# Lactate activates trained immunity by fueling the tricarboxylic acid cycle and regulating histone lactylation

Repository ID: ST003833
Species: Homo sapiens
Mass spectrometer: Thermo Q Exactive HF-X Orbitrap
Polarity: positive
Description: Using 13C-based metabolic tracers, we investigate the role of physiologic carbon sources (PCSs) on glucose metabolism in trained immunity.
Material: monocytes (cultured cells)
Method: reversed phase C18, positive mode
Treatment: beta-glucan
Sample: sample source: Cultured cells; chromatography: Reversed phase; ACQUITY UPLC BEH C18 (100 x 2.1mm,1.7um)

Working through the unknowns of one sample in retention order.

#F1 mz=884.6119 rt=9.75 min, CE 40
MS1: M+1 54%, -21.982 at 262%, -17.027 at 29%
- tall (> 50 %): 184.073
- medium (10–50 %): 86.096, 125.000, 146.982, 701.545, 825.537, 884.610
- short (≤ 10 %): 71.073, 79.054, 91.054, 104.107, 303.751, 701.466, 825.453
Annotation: Tentative composition C50H88NNaO8P+. Confidence 0.53.
Peaks: 86.096 = C5H12N+; 146.982 = C2H5NaO4P+; 825.537 = C47H79NaO8P+ loss of C3H9N; 884.610 = C50H88NNaO8P+ (precursor)

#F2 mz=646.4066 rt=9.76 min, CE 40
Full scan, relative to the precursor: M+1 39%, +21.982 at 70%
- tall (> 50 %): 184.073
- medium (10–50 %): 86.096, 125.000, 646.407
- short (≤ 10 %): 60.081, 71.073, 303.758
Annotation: Tentative composition C33H61NO9P+.
Peaks: 86.096 = C5H12N+; 646.407 = C33H61NO9P+ (precursor)

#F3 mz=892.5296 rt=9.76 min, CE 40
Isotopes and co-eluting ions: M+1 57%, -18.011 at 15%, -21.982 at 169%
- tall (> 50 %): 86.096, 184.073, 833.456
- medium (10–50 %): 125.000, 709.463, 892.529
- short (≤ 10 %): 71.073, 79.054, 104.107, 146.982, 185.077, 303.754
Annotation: Tentative composition C46H80NNaO12P+. This ion alone may not settle the call. Confidence 0.74.
Peaks: 86.096 = C5H12N+; 104.107 = C5H14NO+; 833.456 = C43H71NaO12P+ loss of C3H9N; 892.529 = C46H80NNaO12P+ (precursor)

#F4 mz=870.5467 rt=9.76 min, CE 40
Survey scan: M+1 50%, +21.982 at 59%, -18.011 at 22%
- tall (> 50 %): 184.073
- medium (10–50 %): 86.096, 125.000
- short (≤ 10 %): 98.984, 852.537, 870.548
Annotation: Tentative composition C46H81NO12P+. Confidence 0.76.
Peaks: 86.096 = C5H12N+; 852.537 = C46H79NO11P+ loss of H2O; 870.548 = C46H81NO12P+ (precursor)
Candidates, with the chance of each: CCCCCC(O)C=CC1C(=O)CC(O)C1CCCCCCC(=O)OC(COC(=O)CCCCCCCCc1oc(CCC)c(C)c1C)COP(=O)(O)OCC[N+](C)(C)C as [M+H]+ (0.15); CCCCCC(O)C=CC1C(=O)CC(O)C1CCCCCCC(=O)OCC(COP(=O)(O)OCC[N+](C)(C)C)OC(=O)CCCCCCCCc1oc(CCC)c(C)c1C as [M+H]+ (0.08); CCC=CCC(C=CC1C2CC(OO2)C1CC=CCCCC(=O)OC(COC(=O)CCCCCCCC=CCCCCCCCC)COP(=O)([O-])OCC[N+](C)(C)C)OO as [M+H]+ (0.03); other (0.74)

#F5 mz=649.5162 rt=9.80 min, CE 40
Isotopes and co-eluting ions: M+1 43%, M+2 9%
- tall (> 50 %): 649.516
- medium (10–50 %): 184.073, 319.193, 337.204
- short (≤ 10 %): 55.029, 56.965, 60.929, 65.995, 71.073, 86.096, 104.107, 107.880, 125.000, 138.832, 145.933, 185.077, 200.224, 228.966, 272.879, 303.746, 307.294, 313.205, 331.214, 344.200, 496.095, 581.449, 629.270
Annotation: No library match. No confident formula. Small ions: 104.107 C5H14NO+, 86.096 C5H12N+.

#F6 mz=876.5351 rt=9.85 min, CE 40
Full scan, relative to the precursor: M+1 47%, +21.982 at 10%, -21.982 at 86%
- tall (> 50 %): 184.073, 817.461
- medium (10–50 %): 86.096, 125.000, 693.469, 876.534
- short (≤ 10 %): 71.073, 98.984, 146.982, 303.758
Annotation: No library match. No confident formula. Precursor loses C3H9N to 817.461. Small ions: 86.096 C5H12N+.

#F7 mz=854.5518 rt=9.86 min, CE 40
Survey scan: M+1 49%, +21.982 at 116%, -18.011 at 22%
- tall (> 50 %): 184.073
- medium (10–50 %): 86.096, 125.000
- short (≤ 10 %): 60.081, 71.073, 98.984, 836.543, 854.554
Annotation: Tentative composition C44H82NNaO11P+. This ion alone may not settle the call. Confidence 0.67.
Peaks: 86.096 = C5H12N+; 836.543 = C44H80NNaO10P+ loss of H2O; 854.554 = C44H82NNaO11P+ (precursor)

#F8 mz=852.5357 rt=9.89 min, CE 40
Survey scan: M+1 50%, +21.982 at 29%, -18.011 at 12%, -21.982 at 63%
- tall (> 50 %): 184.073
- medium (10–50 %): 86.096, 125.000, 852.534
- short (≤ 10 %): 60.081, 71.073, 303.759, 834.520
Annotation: Tentative composition C46H79NO11P+. This ion alone may not settle the call. Confidence 0.66.
Peaks: 86.096 = C5H12N+; 852.534 = C46H79NO11P+ (precursor)

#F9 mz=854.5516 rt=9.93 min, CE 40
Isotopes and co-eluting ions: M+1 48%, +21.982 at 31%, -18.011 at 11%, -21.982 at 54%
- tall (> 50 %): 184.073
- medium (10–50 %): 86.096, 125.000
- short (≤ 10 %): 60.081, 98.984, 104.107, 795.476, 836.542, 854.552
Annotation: Tentative composition C44H82NNaO11P+. Likely class: Glycerophospholipids. This ion alone may not settle the call. Confidence 0.71.
Peaks: 86.096 = C5H12N+; 104.107 = C5H14NO+; 795.476 = C41H73NaO11P+ loss of C3H9N; 836.542 = C44H80NNaO10P+ loss of H2O; 854.552 = C44H82NNaO11P+ (precursor)

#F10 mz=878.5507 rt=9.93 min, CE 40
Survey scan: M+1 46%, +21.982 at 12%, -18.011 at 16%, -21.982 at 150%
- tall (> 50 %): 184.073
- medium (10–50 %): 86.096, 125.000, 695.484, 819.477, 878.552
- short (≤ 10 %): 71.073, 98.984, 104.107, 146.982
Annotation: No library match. No confident formula. Precursor loses C3H9N to 819.477. Small ions: 86.096 C5H12N+.

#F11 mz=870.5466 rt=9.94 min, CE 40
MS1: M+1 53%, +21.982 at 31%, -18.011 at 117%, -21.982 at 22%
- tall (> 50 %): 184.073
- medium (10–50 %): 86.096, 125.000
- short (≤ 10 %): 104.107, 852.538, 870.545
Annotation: Tentative composition C46H81NO12P+. Likely class: Glycerophospholipids. Confidence 0.76.
Peaks: 86.096 = C5H12N+; 870.545 = C46H81NO12P+ (precursor)
Candidates, with the chance of each: CCCCCC(O)C=CC1C(=O)CC(O)C1CCCCCCC(=O)OC(COC(=O)CCCCCCCCc1oc(CCC)c(C)c1C)COP(=O)(O)OCC[N+](C)(C)C as [M+H]+ (0.15); CCCCCC(O)C=CC1C(=O)CC(O)C1CCCCCCC(=O)OCC(COP(=O)(O)OCC[N+](C)(C)C)OC(=O)CCCCCCCCc1oc(CCC)c(C)c1C as [M+H]+ (0.08); CCC=CCC(C=CC1C2CC(OO2)C1CC=CCCCC(=O)OC(COC(=O)CCCCCCCC=CCCCCCCCC)COP(=O)([O-])OCC[N+](C)(C)C)OO as [M+H]+ (0.03); other (0.74)

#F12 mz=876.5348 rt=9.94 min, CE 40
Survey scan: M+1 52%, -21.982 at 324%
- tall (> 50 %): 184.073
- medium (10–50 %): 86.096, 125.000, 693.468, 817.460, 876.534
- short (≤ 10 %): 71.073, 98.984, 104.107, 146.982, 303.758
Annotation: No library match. No confident formula. Small ions: 104.107 C5H14NO+, 86.096 C5H12N+.

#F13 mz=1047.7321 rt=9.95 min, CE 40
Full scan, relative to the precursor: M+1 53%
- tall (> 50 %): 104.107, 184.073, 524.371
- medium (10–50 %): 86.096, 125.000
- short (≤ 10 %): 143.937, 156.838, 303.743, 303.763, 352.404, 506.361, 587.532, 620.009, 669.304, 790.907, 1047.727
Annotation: Ion formula C52H109N2O14P2+; adduct and structure open. Likely class: Glycerophospholipids. Confidence 0.99.
Peaks: 86.096 = C5H12N+; 104.107 = C5H14NO+; 1047.727 = C52H109N2O14P2+ (precursor)

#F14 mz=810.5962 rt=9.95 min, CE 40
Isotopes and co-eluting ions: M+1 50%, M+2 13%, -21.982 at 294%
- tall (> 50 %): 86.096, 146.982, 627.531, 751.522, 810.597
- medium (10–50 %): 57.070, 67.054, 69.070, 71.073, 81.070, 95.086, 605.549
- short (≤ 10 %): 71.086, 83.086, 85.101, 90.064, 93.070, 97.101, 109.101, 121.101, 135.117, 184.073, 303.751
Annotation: Probably PC 36:1, C44H86NO8P, as [M+Na]+. This ion alone may not settle the call. Confidence 0.90.
Peaks: 57.070 = C4H9+; 67.054 = C5H7+; 69.070 = C5H9+; 71.086 = C5H11+; 81.070 = C6H9+; 83.086 = C6H11+; 85.101 = C6H13+; 86.096 = C5H12N+; 93.070 = C7H9+; 95.086 = C7H11+; 97.101 = C7H13+; 109.101 = C8H13+; 146.982 = C2H5NaO4P+; 627.531 = C39H72NaO4+ loss of C5H14NO4P; 751.522 = C41H77NaO8P+ loss of C3H9N; 810.597 = C44H86NNaO8P+ (precursor)

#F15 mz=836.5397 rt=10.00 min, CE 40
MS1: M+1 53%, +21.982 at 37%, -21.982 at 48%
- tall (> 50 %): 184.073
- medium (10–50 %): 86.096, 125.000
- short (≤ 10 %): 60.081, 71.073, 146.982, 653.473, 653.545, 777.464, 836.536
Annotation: Ion C46H79NO10P+, likely [M+H]+ of C46H78NO10P; structure open. Likely class: Glycerophospholipids. A better scan would help confirm this. Confidence 0.91.
Peaks: 86.096 = C5H12N+; 653.473 = C34H70O9P+ loss of C12H9NO; 836.536 = C46H79NO10P+ (precursor)

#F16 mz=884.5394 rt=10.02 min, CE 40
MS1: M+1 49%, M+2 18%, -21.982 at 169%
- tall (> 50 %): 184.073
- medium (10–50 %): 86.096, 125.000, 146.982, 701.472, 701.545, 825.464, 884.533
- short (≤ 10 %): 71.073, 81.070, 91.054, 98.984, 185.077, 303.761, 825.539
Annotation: Tentative composition C48H80NNaO10P+. Confidence 0.57.
Peaks: 81.070 = C6H9+; 86.096 = C5H12N+; 91.054 = C7H7+; 146.982 = C2H5NaO4P+; 825.464 = C45H71NaO10P+ loss of C3H9N; 825.539 = C47H79NaO8P+ loss of CHNO2; 884.533 = C48H80NNaO10P+ (precursor)
